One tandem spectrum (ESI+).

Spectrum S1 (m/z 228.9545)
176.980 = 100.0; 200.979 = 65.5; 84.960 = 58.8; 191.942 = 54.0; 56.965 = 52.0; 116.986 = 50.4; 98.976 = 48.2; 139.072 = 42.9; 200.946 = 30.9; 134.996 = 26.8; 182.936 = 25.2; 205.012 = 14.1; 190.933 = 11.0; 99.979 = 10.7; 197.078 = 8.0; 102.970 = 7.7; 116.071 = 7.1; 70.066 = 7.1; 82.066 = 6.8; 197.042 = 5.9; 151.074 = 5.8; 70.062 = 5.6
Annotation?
Reads as inorganic or metal-containing ion. (p = 0.80). Retention time: 0.6 min.

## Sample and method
MS platform: Q Exactive Plus
Extract: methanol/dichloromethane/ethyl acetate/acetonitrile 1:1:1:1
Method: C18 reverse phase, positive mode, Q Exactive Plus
Setting: city: Hummelstown
Material: backyard soil
State: PA
Data set: Universtiy of Oklahoma USA soils 2019
Repository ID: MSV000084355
